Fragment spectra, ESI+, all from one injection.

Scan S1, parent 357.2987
67.0542:461[C5H7+] 69.0698:930[C5H9+] 81.0697:691[C6H9+] 83.0853:739[C6H11+] 95.0853:876[C7H11+] 97.1010:561[C7H13+] 109.1010:534[C8H13+] 121.1009:959 135.1165:771[C10H15+] 247.2415:709[C18H31+] 265.2520:804[C18H33O+ (C3H8O3 lost)] 315.2308:999 316.2343:750 339.2885:669[C21H39O3+ (H2O lost)]
Call: The ion is C21H41O4+. Estimated probability 1.00. Elutes at 481 s.

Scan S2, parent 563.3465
95.0853:239[C7H11+] 107.0489:999[C7H7O+] 107.0851:227[C8H11+] 109.1009:387[C8H13+] 133.1009:254 157.1006:220[C12H13+] 187.1477:258[C14H19+] 201.1634:291[C15H21+] 213.1631:316[C16H21+] 227.1785:299[C17H23+] 283.2413:796[C21H31+] 335.2359:254[C24H31O+] 528.3093:428[C34H42NO4+ (H2O + NH3 lost)] 563.3470:273[precursor]
Call: C34H47N2O5+; most likely C34H43NO5 as [M+NH4]+. No structure assigned. Estimated probability 0.80. Elutes at 484 s.

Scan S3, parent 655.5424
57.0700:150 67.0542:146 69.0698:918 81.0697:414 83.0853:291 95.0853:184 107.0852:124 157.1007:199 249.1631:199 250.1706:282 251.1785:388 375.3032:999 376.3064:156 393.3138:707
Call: Tentative formulas, best first: C46H71O2+ (93% of fragment height). Assuming C46H71O2+: fragment formulas: 393.3138 C28H41O+, 375.3032 C28H39+, 251.1785 C19H23+, 249.1631 C19H21+, 157.1007 C12H13+, 107.0852 C8H11+, 95.0853 C7H11+, 83.0853 C6H11+, 81.0697 C6H9+, 69.0698 C5H9+, 67.0542 C5H7+, 57.0700 C4H9+. Elutes at 485 s.

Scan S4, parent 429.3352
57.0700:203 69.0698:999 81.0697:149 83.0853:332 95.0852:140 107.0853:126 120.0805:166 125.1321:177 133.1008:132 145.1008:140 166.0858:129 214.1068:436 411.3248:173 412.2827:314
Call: Losses from the precursor: H2O to 411.3248. Small ions: 145.1008 C11H13+, 125.1321 C9H17+, 120.0805 C8H10N+, 107.0853 C8H11+, 95.0852 C7H11+, 83.0853 C6H11+, 81.0697 C6H9+, 69.0698 C5H9+, 57.0700 C4H9+. Elutes at 486 s.

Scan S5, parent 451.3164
57.0700:44[C4H9+] 69.0698:61[C5H9+] 71.0853:41[C5H11+] 89.0594:140 107.0488:68[C7H7O+] 133.0855:68 149.0570:38[C7H10NaO2+] 150.0647:73 173.1319:50[C13H17+] 215.1424:75[C15H19O+] 229.1579:40[C16H21O+] 324.2406:43[C21H33NaO+•] 409.3096:45[C28H41O2+ (H3NaO lost)] 451.3174:999[precursor]
Call: C28H44NaO3+; most likely C28H44O3 as [M+Na]+. No structure assigned. Estimated probability 0.76. Elutes at 487 s.

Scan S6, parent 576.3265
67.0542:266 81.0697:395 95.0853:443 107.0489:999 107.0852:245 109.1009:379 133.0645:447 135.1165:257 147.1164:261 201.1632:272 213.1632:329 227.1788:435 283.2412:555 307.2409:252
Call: Tentative formulas, best first: C30H46N3O8+ (100% of fragment height); C28H51NO9P+ (100% of fragment height). Assuming C30H46N3O8+: fragment formulas: 307.2409 C23H31+, 283.2412 C21H31+, 227.1788 C17H23+, 213.1632 C16H21+, 201.1632 C15H21+, 135.1165 C10H15+, 133.0645 C9H9O+, 109.1009 C8H13+, 107.0852 C8H11+, 107.0489 C7H7O+, 95.0853 C7H11+, 81.0697 C6H9+, 67.0542 C5H7+. Elutes at 487 s.

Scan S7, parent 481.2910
107.0488:20[C7H7O+] 119.0852:6 228.1583:6 355.2231:284[C21H32NaO3+] 356.2264:38 396.2496:15 463.2794:6 481.2907:999[precursor]
Call: C28H42NaO5+; most likely C28H42O5 as [M+Na]+. No structure assigned. Estimated probability 0.84. Elutes at 488 s.
Possible structures for C28H42O5 [M+Na]+ (probability): Chaxine B, CC(C)C(C)C=CC(C)C1CCC2C(=CC(=O)OC3(C)CCC(O)CC3=O)C(=O)CCC21C (30%); CC(C)C(C)C=CC(C)C1CCC2C(=CC(=O)OC3CCC(C)(O)C(=O)C3)C(=O)CCC21C (5%); other (65%)

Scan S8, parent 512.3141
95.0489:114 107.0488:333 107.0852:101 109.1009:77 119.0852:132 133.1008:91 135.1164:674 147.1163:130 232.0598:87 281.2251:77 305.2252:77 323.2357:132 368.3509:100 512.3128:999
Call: Tentative formulas, best first: C34H42NO3+ (91% of fragment height); C26H46N3O5S+ (100% of fragment height). Assuming C34H42NO3+: main product ions: 323.2357 C23H31O+, 305.2252 C23H29+, 281.2251 C21H29+, 135.1164 C10H15+, 119.0852 C9H11+, 109.1009 C8H13+, 107.0852 C8H11+, 107.0488 C7H7O+, 95.0489 C6H7O+. Elutes at 488 s.

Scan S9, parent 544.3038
107.0488:999[C7H7O+] 119.0852:231[C9H11+] 133.1008:406 135.1165:300[C10H15+] 140.0338:251[C6H6NO3+] 147.1164:220 171.1164:229[C13H15+] 175.1476:245[C13H19+] 272.1274:696[C16H18NO3+] 273.1308:624 281.2253:240[C21H29+] 283.2412:340[C21H31+] 323.2356:272[C23H31O+] 324.2390:350
Call: Best ion formula, uncertain: C34H42NO5+. Estimated probability 0.58. Elutes at 488 s.
Possible structures for C34H41NO5 [M+H]+ (probability): Phomapyrrolidone C, CC1=CC2(C)C(=C(C)C3C4CC(C)CC(C)C4C4Oc5ccc(cc5)CC5(O)N=C(O)C6(OC56)C(=O)C2C43)C1C (38%); CC1=CC2(C)C(=C(C)C3C4CC(C)CC(C)C4C4Oc5ccc(cc5)CC(=O)C5OC5(C(N)=O)C(=O)C2C43)C1C (3%); other (59%)

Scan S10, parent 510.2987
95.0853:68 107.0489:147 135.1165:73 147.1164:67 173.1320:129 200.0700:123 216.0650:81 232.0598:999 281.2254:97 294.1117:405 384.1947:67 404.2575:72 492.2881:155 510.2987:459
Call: The ion is C34H40NO3+. Another ion of the same compound would help confirm this. Elutes at 489 s.

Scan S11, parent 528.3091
95.0853:222[C7H11+] 107.0488:999[C7H7O+] 109.1009:260[C8H13+] 119.0852:139[C9H11+] 133.1008:140 135.1165:139[C10H15+] 227.1787:155[C17H23+] 232.0597:158[C12H10NO4+] 253.1579:174[C18H21O+] 295.2407:151[C22H31+] 323.2358:305[C23H31O+] 456.2520:219[C30H34NO3+ (C4H8O lost)] 510.2991:180[C34H40NO3+ (H2O lost)] 528.3093:482[precursor]
Call: C34H42NO4+; most likely C34H41NO4 as [M+H]+. No structure assigned. Estimated probability 0.82. Elutes at 489 s.

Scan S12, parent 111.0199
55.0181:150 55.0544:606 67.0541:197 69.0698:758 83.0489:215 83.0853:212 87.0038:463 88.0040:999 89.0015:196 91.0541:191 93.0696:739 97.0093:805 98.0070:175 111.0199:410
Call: Small ions: 55.0181 C3H3O+. Elutes at 493 s.

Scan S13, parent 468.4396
57.0701:39[C4H9+] 62.0601:167[C2H8NO+] 81.0697:35[C6H9+] 84.0806:38[C5H10N+] 85.0646:74[C5H9O+] 102.0911:190[C5H12NO+] 123.1165:49[C9H15+] 188.0701:81 311.2934:435[C20H39O2+] 312.2969:50 328.3199:102[C20H42NO2+] 368.3510:667[C23H46NO2+] 369.3542:87 468.4395:999[precursor]
Call: [M+H]+ of C29H57NO3; probably CCCCCCCCCCCCCCCCCC(=O)OCCN1C(C)(C)CC(O)CC1(C)C or a near isomer. Estimated probability 0.70. Elutes at 494 s.
Possible structures for C29H57NO3 [M+H]+ (probability): CCCCCCCCCCCCCCCCCC(=O)OCCN1C(C)(C)CC(O)CC1(C)C (70%); other (30%)

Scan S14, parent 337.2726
55.0544:169[C4H7+] 57.0336:157[C3H5O+] 67.0542:386[C5H7+] 69.0698:311[C5H9+] 81.0697:552[C6H9+] 83.0853:227[C6H11+] 93.0697:143[C7H9+] 95.0853:545[C7H11+] 97.1010:157[C7H13+] 109.1009:274[C8H13+] 121.1009:116 123.1165:136[C9H15+] 133.0645:169[C9H9O+] 337.2726:999[precursor]
Call: A weak lead: MG 18:2, C21H38O4, [M+H-H2O]+. Estimated probability 0.70. Elutes at 494 s.

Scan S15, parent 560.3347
95.0853:361[C7H11+] 107.0489:320[C7H7O+] 135.1165:204[C10H15+] 171.1165:202[C13H15+] 179.0698:772[C10H11O3+] 189.0542:756[C11H9O3+] 253.1581:210[C18H21O+] 255.1737:927[C18H23O+] 295.2410:463[C22H31+] 305.2254:333[C23H29+] 323.2359:999[C23H31O+] 344.1481:386[C19H22NO5+] 492.2728:226[C30H38NO5+ (C5H8 lost)] 560.3357:202[precursor]
Call: Best ion formula, uncertain: C35H46NO5+. This scan alone may not settle the call. Estimated probability 0.76. Elutes at 495 s.

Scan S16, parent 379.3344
57.0700:196[C4H9+] 67.0542:538[C5H7+] 69.0698:999[C5H9+] 81.0697:839[C6H9+] 83.0853:382[C6H11+] 93.0696:210[C7H9+] 95.0853:785[C7H11+] 107.0853:190[C8H11+] 109.1009:431[C8H13+] 121.1009:193 123.1165:253[C9H15+] 145.1008:152[C11H13+] 263.2363:245 379.3344:159[precursor]
Call: Best ion formula, uncertain: C28H43+. Estimated probability 0.81. Elutes at 496 s.

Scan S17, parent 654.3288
57.0701:176[C4H9+] 107.0488:180[C7H7O+] 119.0852:244[C9H11+] 147.1164:249 229.1944:141[C17H25+] 337.0226:456[C11H15O8P2+] 393.0850:307[C15H23O8P2+] 469.1157:150[C21H27O8P2+] 496.2831:193 525.1787:506[C25H35O8P2+] 581.2408:999[C29H43O8P2+ (C4H11N lost)] 582.2441:172 637.3027:702[C33H51O8P2+ (NH3 lost)] 638.3068:160
Call: [M+NH4]+ of C33H50O8P2; best candidate, uncertain: CC(C)(C)c1ccc(OP2(=O)OCC3(CO2)COP(=O)(Oc2ccc(C(C)(C)C)cc2C(C)(C)C)OC3)c(C(C)(C)C)c1. Estimated probability 0.61. Elutes at 497 s.
Possible structures for C33H50O8P2 [M+NH4]+ (probability): CC(C)(C)c1ccc(OP2(=O)OCC3(CO2)COP(=O)(Oc2ccc(C(C)(C)C)cc2C(C)(C)C)OC3)c(C(C)(C)C)c1 (61%); other (39%)

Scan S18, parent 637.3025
57.0700:330[C4H9+] 83.0489:198[C5H7O+] 147.1164:240 239.0461:126[C11H12O4P+] 337.0226:757[C11H15O8P2+] 338.0262:43 393.0850:383[C15H23O8P2+] 413.0535:44[C17H19O8P2+] 469.1160:210[C21H27O8P2+] 525.1788:561[C25H35O8P2+] 526.1821:90 581.2408:999[C29H43O8P2+ (C4H8 lost)] 582.2443:193 637.3024:363[precursor]
Call: Best ion formula, uncertain: C33H51O8P2+. Estimated probability 0.58. Elutes at 497 s.

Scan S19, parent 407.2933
69.0698:579[C5H9+] 83.0853:182[C6H11+] 95.0853:141[C7H11+] 107.0488:275[C7H7O+] 133.0645:191[C9H9O+] 154.0494:783 189.0905:194[C12H13O2+] 210.1119:551 243.1370:207[C16H19O2+] 257.1529:167[C17H21O2+] 281.1527:397[C19H21O2+] 282.1602:318[C19H22O2+•] 283.1682:420[C19H23O2+] 407.2924:999[precursor]
Call: C28H39O2+; most likely C28H38O2 as [M+H]+. No structure assigned. Estimated probability 0.79. Elutes at 501 s.

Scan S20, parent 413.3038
69.0698:153[C5H9+] 95.0853:84[C7H11+] 97.0646:746[C6H9O+] 109.0645:295[C7H9O+] 161.1320:101[C12H17+] 173.1320:227[C13H17+] 182.1171:307 214.1068:461 215.1102:86 269.1893:249[C19H25O+] 308.2937:171 394.2727:81 395.2883:87 413.3033:999[precursor]
Call: Best ion formula, uncertain: C27H41O3+. Estimated probability 0.57. Elutes at 502 s.
Possible structures for C27H40O3 [M+H]+ (probability): spirost-4-en-3-one, CC1CCC2(OC1)OC1CC3C4CCC5=CC(=O)CCC5(C)C4CCC3(C)C1C2C (44%); other (56%)

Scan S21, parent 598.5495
72.0806:36 98.0598:34 182.1535:59[C11H20NO+] 200.1640:999[C11H22NO2+] 201.1674:52 382.3665:77[C24H48NO2+] 598.5499:963[precursor]
Call: Best ion formula, uncertain: C35H72N3O4+. Estimated probability 0.50. Elutes at 503 s.

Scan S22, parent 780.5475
57.0700:57[C4H9+] 67.0542:66[C5H7+] 81.0697:95[C6H9+] 86.0962:436[C5H12N+] 95.0853:96[C7H11+] 109.1009:53[C8H13+] 146.9813:999[C2H5NaO4P+] 184.0728:183 575.5016:101 597.4835:282 598.4866:73 721.4745:174[C39H71NaO8P+ (C3H9N lost)] 722.4778:54 780.5474:183[precursor]
Call: C42H80NNaO8P+; most likely C42H80NO8P as [M+Na]+. No structure assigned. Estimated probability 0.82. Elutes at 504 s.

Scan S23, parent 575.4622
57.0700:278[C4H9+] 67.0542:610[C5H7+] 69.0698:263[C5H9+] 71.0854:232[C5H11+] 81.0697:968[C6H9+] 83.0853:262[C6H11+] 95.0853:896[C7H11+] 109.1009:430[C8H13+] 121.1009:217 123.1165:363[C9H15+] 147.1164:413 279.2311:312[C18H31O2+] 534.2965:999 535.3001:236
Call: Best ion formula, uncertain: C36H63O5+. Class: Glycerolipids. Estimated probability 0.86. Elutes at 508 s.

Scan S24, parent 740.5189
67.0542:81[C5H7+] 69.0698:49[C5H9+] 81.0696:115[C6H9+] 83.0852:38 93.0696:34 95.0852:99[C7H11+] 109.1009:47[C8H13+] 120.9657:33 123.1164:28 306.2780:999[C20H36NO+] 307.2814:112 337.2724:255[C21H37O3+] 338.2761:30 599.5014:114[C39H67O4+]
Call: C41H75NO8P+; most likely C41H74NO8P as [M+H]+. No structure assigned. Estimated probability 0.99. Elutes at 509 s.
Possible structures for C41H74NO8P [M+H]+ (probability): LNAPE 18:2/N-18:2, CCCCCC=CCC=CCCCCCCCC(=O)NCCOP(=O)(O)OCC(O)COC(=O)CCCCCCCC=CCC=CCCCCC (30%); other (70%)

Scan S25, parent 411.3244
57.0700:78[C4H9+] 69.0698:417[C5H9+] 81.0697:100[C6H9+] 83.0853:123[C6H11+] 95.0853:76[C7H11+] 173.0956:571[C12H13O+] 175.1113:239[C12H15O+] 191.1062:999[C12H15O2+] 192.1096:72 213.1268:71[C15H17O+] 214.1070:67 215.1425:97[C15H19O+] 393.3139:326[C28H41O+ (H2O lost)] 411.3245:607[precursor]
Call: [M+H]+ of C28H42O2; a weak lead is CC(C)C(C)C=CC(C)C1CCC2C3=C(CCC21C)C1(C)CCC(O)CC1=CC3=O or something close to it. Estimated probability 0.50. Elutes at 509 s.
Possible structures (probability): CC(C)C(C)C=CC(C)C1CCC2C3=C(CCC21C)C1(C)CCC(O)CC1=CC3=O as [M+H]+ (36%); Ergosterol peroxide, CC(C)C(C)C=CC(C)C1CCC2C1(C)CCC1C23C=CC2(CC(O)CCC12C)OO3 as [M+H-H2O]+ (5%); other (59%)

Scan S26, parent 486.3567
69.0698:209[C5H9+] 83.0853:82[C6H11+] 93.0696:53[C7H9+] 95.0853:56[C7H11+] 107.0853:57[C8H11+] 109.0645:117[C7H9O+] 125.1321:72[C9H17+] 149.1321:228[C11H17+] 191.1061:130[C12H15O2+] 219.2101:69[C16H27+] 245.1528:68[C16H21O2+] 315.2308:999[C21H31O2+] 316.2341:135 333.2413:57[C21H33O3+]
Call: Best ion formula, uncertain: C30H48NO4+. Another ion of the same compound would help confirm this. Estimated probability 0.70. Elutes at 510 s.

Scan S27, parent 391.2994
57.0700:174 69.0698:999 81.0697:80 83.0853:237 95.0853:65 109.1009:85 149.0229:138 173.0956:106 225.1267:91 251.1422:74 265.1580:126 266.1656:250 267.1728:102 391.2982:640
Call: Tentative formulas, best first: C28H39O+ (94% of fragment height). Assuming C28H39O+: fragments: 267.1728 C19H23O+, 265.1580 C19H21O+, 251.1422 C18H19O+, 225.1267 C16H17O+, 173.0956 C12H13O+, 109.1009 C8H13+, 95.0853 C7H11+, 83.0853 C6H11+, 81.0697 C6H9+, 69.0698 C5H9+, 57.0700 C4H9+. Elutes at 512 s.

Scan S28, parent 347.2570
57.0700:211[C4H9+] 69.0698:909[C5H9+] 83.0853:340[C6H11+] 93.0696:245[C7H9+] 95.0853:283[C7H11+] 107.0852:272[C8H11+] 121.1008:216 125.1321:203[C9H17+] 147.1164:175 149.1321:948[C11H17+] 191.1061:362[C12H15O2+] 219.2100:217[C16H27+] 245.1529:187[C16H21O2+] 315.2308:999[C21H31O2+ (CH4O lost)]
Call: C22H35O3+; most likely C22H34O3 as [M+H]+. No structure assigned. Estimated probability 0.82. Elutes at 512 s.
Possible structures for C22H34O3 [M+H]+ (probability): Volemolide, COC12CCC3(C)C(CCC3C(C)C=CC(C)C(C)C)C1=CC(=O)O2 (43%); COC(=O)C1=CC(=O)CCC2(C)C1CCC2C(C)C=CC(C)C(C)C (6%); Demethylincisterol A5, CC(=CC(C)C1CCC2C3=CC(=O)OC3(O)CCC21C)C(C)C(C)C (4%); other (47%)

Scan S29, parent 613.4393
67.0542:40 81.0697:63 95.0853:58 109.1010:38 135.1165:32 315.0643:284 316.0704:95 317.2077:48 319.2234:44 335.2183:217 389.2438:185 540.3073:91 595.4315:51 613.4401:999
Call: Best ion formula, uncertain: C33H61N2O8+. This scan alone may not settle the call. Elutes at 514 s.

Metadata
Species: Alternaria
Instrument: Q Exactive
Material: fungal culture extract
Time: 3 weeks
Extract: ethyl acetate
Method: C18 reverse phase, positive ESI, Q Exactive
Title: Chemical and Genetic Fungal Diversity
